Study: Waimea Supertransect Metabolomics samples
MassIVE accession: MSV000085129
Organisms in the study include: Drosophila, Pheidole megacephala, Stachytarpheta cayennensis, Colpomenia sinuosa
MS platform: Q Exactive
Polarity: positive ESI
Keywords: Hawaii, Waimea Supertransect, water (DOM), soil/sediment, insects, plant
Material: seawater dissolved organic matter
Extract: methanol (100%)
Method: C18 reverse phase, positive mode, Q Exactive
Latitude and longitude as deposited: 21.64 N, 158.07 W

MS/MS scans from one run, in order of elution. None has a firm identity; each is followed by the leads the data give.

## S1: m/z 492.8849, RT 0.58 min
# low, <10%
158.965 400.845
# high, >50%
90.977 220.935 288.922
Reads as inorganic or metal-containing ion. Estimated probability 0.80.

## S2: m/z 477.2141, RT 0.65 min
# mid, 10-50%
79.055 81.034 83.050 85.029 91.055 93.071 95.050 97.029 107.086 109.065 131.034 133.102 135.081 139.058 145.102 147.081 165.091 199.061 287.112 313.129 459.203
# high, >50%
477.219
Ranked ion formulas (unconfirmed): C25H33O9+ 0.75; C20H40NaO7P2+ 0.11. The first would be C25H32O9 as [M+H]+. Under C25H33O9+: assigned ions: 459.203 C25H31O8+, 313.129 C15H21O7+, 287.112 C13H19O7+, 199.061 C9H11O5+, 165.091 C10H13O2+, 147.081 C10H11O+, 145.102 C11H13+, 135.081 C9H11O+, 133.102 C10H13+, 131.034 C5H7O4+, 109.065 C7H9O+, 107.086 C8H11+, 97.029 C5H5O2+, 95.050 C6H7O+, 93.071 C7H9+, 91.055 C7H7+, 85.029 C4H5O2+, 83.050 C5H7O+, 81.034 C5H5O+, 79.055 C6H7+. Precursor loses H2O to 459.203.

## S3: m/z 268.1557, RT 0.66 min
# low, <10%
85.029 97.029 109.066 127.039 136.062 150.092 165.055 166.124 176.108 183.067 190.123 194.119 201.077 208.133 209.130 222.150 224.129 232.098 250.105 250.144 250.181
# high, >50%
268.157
Precursor loses CH2O2 to 222.150. Small ions: 166.124 C10H16NO+, 150.092 C9H12NO+, 109.066 C7H9O+, 97.029 C5H5O2+, 85.029 C4H5O2+.

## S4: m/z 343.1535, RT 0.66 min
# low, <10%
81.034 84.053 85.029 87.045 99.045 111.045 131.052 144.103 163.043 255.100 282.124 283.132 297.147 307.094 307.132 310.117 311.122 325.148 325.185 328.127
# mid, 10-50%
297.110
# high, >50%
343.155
Best ion formula, uncertain: C20H23O5+. May be an in-source fragment.

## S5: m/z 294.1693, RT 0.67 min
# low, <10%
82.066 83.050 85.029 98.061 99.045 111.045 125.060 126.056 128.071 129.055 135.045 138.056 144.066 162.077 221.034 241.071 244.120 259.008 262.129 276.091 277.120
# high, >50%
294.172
Small ions: 144.066 C6H10NO3+, 126.056 C6H8NO2+, 99.045 C5H7O2+, 98.061 C5H8NO+, 85.029 C4H5O2+, 83.050 C5H7O+, 82.066 C5H8N+.

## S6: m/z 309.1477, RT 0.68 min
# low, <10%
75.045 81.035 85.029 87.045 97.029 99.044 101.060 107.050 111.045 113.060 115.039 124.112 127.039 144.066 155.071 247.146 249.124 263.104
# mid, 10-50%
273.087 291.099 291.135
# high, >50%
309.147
Small ions: 155.071 C8H11O3+, 144.066 C6H10NO3+, 124.112 C8H14N+, 115.039 C5H7O3+, 111.045 C6H7O2+, 101.060 C5H9O2+, 97.029 C5H5O2+, 87.045 C4H7O2+, 85.029 C4H5O2+, 81.035 C5H5O+, 75.045 C3H7O2+.

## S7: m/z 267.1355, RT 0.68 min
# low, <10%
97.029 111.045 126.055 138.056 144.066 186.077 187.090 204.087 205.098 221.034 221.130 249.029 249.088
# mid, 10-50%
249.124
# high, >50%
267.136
Ion C13H19N2O4+, likely [M+H]+ of C13H18N2O4; structure open. This scan alone may not settle the call. Estimated probability 0.73.
Chance of each structure for C13H18N2O4 [M+H]+: COc1cc(OC)nc(C2CCCCC2C(=O)O)n1: 7%; Jenamidine C, CCC=C(CO)C1=CC(=O)N2CCCC(=O)C2(O)N1: 3%; not listed: 90%
Peak assignments: 97.029 C5H5O2+; 111.045 C6H7O2+; 126.055 C6H8NO2+; 138.056 C7H8NO2+; 144.066 C6H10NO3+; 186.077 C8H12NO4+ (C5H7N lost); 205.098 C11H13N2O2+ (C2H6O2 lost); 221.130 C12H17N2O2+ (CH2O2 lost); 249.124 C13H17N2O3+ (H2O lost); 267.136 precursor

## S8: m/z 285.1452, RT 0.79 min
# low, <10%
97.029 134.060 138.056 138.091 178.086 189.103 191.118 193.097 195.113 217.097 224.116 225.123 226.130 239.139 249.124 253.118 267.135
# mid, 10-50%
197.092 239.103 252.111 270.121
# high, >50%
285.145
Likely Palythene, CC=CNC1=C(OC)C(=NCC(=O)O)CC(O)(CO)C1 (C13H20N2O5, [M+H]+). Class: Carboxylic acids and derivatives. Estimated probability 0.76.
Chance of each structure for C13H20N2O5 [M+H]+: Palythene, CC=CNC1=C(OC)C(=NCC(=O)O)CC(O)(CO)C1: 76%; not listed: 24%
Peak assignments: 134.060 C8H8NO+; 138.056 C7H8NO2+; 138.091 C8H12NO+; 178.086 C10H12NO2+; 189.103 C11H13N2O+ (C2H8O4 lost); 193.097 C10H13N2O2+ (C3H8O3 lost); 195.113 C10H15N2O2+ (C3H6O3 lost); 197.092 C9H13N2O3+ (C4H8O2 lost); 217.097 C12H13N2O2+ (CH8O3 lost); 224.116 C11H16N2O3+•; 225.123 C11H17N2O3+ from *N=C1CC(O)(CO)CC(NC=CC)=C1OC; 239.103 C11H15N2O4+ (C2H6O lost); 239.139 C12H19N2O3+ (CH2O2 lost); 249.124 C13H17N2O3+ (2 H2O lost); 252.111 C12H16N2O4+•; 253.118 C12H17N2O4+ (CH4O lost); 267.135 C13H19N2O4+ (H2O lost); 270.121 C12H18N2O5+•; 285.145 precursor

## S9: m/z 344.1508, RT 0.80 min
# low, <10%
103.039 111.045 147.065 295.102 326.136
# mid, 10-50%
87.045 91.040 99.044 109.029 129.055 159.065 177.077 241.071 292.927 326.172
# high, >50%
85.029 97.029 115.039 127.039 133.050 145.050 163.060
Best ion formula, uncertain: C19H22NO5+. This scan alone may not settle the call. Estimated probability 0.88.
Peak assignments: 85.029 C4H5O2+; 87.045 C4H7O2+; 91.040 C3H7O3+; 97.029 C5H5O2+; 99.044 C5H7O2+; 103.039 C4H7O3+; 109.029 C6H5O2+; 111.045 C6H7O2+; 115.039 C5H7O3+; 127.039 C6H7O3+; 129.055 C6H9O3+; 133.050 C5H9O4+; 145.050 C6H9O4+; 147.065 C6H11O4+; 159.065 C7H11O4+; 163.060 C6H11O5+; 177.077 C7H13O5+

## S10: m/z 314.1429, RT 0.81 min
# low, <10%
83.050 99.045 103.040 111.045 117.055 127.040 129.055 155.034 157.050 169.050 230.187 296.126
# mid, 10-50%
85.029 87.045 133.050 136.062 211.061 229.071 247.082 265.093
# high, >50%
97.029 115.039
Best ion formula, uncertain: C11H24NO9+. This scan alone may not settle the call. Estimated probability 0.57.
Peak assignments: 83.050 C5H7O+; 85.029 C4H5O2+; 87.045 C4H7O2+; 97.029 C5H5O2+; 99.045 C5H7O2+; 103.040 C4H7O3+; 111.045 C6H7O2+; 115.039 C5H7O3+; 117.055 C5H9O3+; 127.040 C6H7O3+; 129.055 C6H9O3+; 133.050 C5H9O4+; 155.034 C7H7O4+; 157.050 C7H9O4+; 169.050 C8H9O4+; 211.061 C10H11O5+; 229.071 C10H13O6+ (CH11NO3 lost); 247.082 C10H15O7+ (CH9NO2 lost); 265.093 C10H17O8+ (CH7NO lost)

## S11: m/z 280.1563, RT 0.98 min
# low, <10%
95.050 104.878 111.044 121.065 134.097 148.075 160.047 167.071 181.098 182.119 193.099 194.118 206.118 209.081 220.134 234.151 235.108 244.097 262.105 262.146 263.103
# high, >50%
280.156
Precursor loses H2O to 262.146, CH2O2 to 234.151. Small ions: 134.097 C9H12N+, 95.050 C6H7O+.

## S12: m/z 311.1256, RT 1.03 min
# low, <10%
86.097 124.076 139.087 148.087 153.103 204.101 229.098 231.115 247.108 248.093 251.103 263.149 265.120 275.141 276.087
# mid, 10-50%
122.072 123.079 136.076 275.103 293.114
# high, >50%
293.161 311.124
Best ion formula, uncertain: C14H19N2O6+.

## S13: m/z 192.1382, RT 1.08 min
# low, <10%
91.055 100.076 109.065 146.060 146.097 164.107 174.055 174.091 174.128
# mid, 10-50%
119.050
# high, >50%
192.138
Tentatively DEET, CCN(CC)C(=O)c1cccc(C)c1 or a related isomer (C12H17NO, [M+H]+). Class: Benzene and substituted derivatives. Estimated probability 0.66.
Chance of each structure for C12H17NO [M+H]+: DEET, CCN(CC)C(=O)c1cccc(C)c1: 40%; not listed: 60%
Peak assignments: 100.076 C5H10NO+ (C7H8 lost); 119.050 C8H7O+ (C4H11N lost); 146.097 C10H12N+ (C2H6O lost); 164.107 C10H14NO+ (C2H4 lost); 192.138 precursor

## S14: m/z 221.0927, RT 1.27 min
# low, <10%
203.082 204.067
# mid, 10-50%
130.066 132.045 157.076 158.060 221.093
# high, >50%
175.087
[M+H]+ of C11H12N2O3; best candidate, uncertain: Oxindolylalanine, NC(CC1C(=O)Nc2ccccc21)C(=O)O. Class: Indoles and derivatives. Estimated probability 0.64.
Chance of each structure for C11H12N2O3 [M+H]+: Oxindolylalanine, NC(CC1C(=O)Nc2ccccc21)C(=O)O: 64%; O=C(O)C1CC2c3ccccc3NOC2N1: 4%; 2-(3-amino-2-oxo-3,4-dihydro-1H-quinolin-4-yl)acetic acid, NC1C(=O)Nc2ccccc2C1CC(=O)O: 4%; O=C(O)C1CC2(O)c3ccccc3NC2N1: 3%; not listed: 25%
Peak assignments: 130.066 C9H8N+ (C2H5NO3 lost); 132.045 C8H6NO+ (C3H7NO2 lost); 157.076 C10H9N2+ (CH2O2 + H2O lost); 158.060 C10H8NO+ (CH5NO2 lost); 175.087 C10H11N2O+ (CH2O2 lost); 204.067 C11H10NO3+ (NH3 lost); 221.093 precursor

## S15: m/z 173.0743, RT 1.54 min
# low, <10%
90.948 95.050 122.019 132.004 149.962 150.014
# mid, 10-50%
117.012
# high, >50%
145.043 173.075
Ion C7H13N2OS+, likely [M+H]+ of C7H12N2OS; structure open. This scan alone may not settle the call. Estimated probability 0.79.
Peak assignments: 117.012 C3H5N2OS+ (C4H8 lost); 145.043 C5H9N2OS+ (C2H4 lost); 173.075 precursor

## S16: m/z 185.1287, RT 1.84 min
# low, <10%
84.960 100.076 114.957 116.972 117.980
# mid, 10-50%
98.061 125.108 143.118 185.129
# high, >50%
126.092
[M+H]+ of C9H16N2O2; best candidate, uncertain: N-[3-(2-oxopyrrolidin-1-yl)propyl]acetamide, CC(=O)NCCCN1CCCC1=O. Estimated probability 0.65.
Chance of each structure for C9H16N2O2 [M+H]+: N-[3-(2-oxopyrrolidin-1-yl)propyl]acetamide, CC(=O)NCCCN1CCCC1=O: 65%; not listed: 35%
Peak assignments: 98.061 C5H8NO+ (C4H9NO lost); 100.076 C5H10NO+ (C4H7NO lost); 125.108 C7H13N2+ (C2H4O2 lost); 126.092 C7H12NO+ (C2H5NO lost); 143.118 C7H15N2O+ (C2H2O lost); 185.129 precursor

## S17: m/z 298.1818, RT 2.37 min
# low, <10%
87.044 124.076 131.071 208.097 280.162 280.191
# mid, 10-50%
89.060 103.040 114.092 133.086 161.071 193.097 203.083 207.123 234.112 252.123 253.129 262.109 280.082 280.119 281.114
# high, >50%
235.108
Small ions: 89.060 C4H9O2+, 87.044 C4H7O2+. Possible markers: 89.060 (polyethylene glycol unit).

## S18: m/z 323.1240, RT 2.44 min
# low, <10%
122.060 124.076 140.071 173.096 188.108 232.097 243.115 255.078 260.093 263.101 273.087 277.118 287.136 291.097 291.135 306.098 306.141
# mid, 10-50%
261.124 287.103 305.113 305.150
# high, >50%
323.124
Ion C15H19N2O6+, likely [M+H]+ of C15H18N2O6; structure open. Estimated probability 0.86.
Peak assignments: 122.060 C7H8NO+; 124.076 C7H10NO+; 140.071 C7H10NO2+; 173.096 C12H13O+; 188.108 C12H14NO+; 232.097 C13H14NO3+ (C2H5NO3 lost); 243.115 C14H15N2O2+ (CH4O4 lost); 255.078 C14H11N2O3+ (CH8O3 lost); 260.093 C14H14NO4+ (CH5NO2 lost); 261.124 C14H17N2O3+ (CH2O3 lost); 273.087 C14H13N2O4+ (CH6O2 lost); 277.118 C14H17N2O4+ (CH2O2 lost); 287.103 C15H15N2O4+ (2 H2O lost); 291.097 C14H15N2O5+ (CH4O lost); 305.113 C15H17N2O5+ (H2O lost); 306.098 C15H16NO6+ (NH3 lost); 323.124 precursor

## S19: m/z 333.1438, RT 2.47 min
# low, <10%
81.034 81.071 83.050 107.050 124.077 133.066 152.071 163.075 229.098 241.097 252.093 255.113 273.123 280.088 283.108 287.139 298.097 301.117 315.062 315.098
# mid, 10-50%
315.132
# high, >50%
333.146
Composition C17H21N2O5+; not identified further. This scan alone may not settle the call. Estimated probability 0.94.
Peak assignments: 81.034 C5H5O+; 81.071 C6H9+; 83.050 C5H7O+; 107.050 C7H7O+; 124.077 C7H10NO+; 133.066 C9H9O+; 152.071 C8H10NO2+; 163.075 C10H11O2+; 229.098 C13H13N2O2+; 241.097 C14H13N2O2+ (C3H8O3 lost); 255.113 C15H15N2O2+ (C2H6O3 lost); 273.123 C15H17N2O3+ (C2H4O2 lost); 283.108 C16H15N2O3+ (CH6O2 lost); 287.139 C16H19N2O3+ (CH2O2 lost); 333.146 precursor

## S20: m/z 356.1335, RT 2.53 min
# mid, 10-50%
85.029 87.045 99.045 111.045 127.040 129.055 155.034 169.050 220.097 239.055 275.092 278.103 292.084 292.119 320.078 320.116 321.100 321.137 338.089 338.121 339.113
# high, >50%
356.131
Best ion formula, uncertain: C14H23NNaO8+. This ion alone may not settle the call. Estimated probability 0.84.
Peak assignments: 85.029 C4H5O2+; 87.045 C4H7O2+; 99.045 C5H7O2+; 111.045 C6H7O2+; 127.040 C6H7O3+; 129.055 C6H9O3+; 155.034 C7H7O4+; 169.050 C8H9O4+; 220.097 C12H14NO3+; 278.103 C14H16NO5+ (H7NaO3 lost); 338.121 C14H21NNaO7+ (H2O lost); 356.131 precursor

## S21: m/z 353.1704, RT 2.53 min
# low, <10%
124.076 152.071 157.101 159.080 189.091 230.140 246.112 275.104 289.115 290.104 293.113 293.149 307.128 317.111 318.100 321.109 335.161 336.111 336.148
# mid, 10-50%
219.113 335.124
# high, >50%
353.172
Precursor loses H2O to 335.161, C2H6O to 307.128. Small ions: 157.101 C12H13+, 124.076 C7H10NO+.

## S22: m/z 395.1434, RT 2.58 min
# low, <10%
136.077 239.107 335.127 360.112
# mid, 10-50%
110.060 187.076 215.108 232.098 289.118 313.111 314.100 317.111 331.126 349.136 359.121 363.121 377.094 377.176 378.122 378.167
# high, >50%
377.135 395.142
Precursor loses H2O to 377.135, CH2O2 + H2O to 331.126. Small ions: 136.077 C8H10NO+.
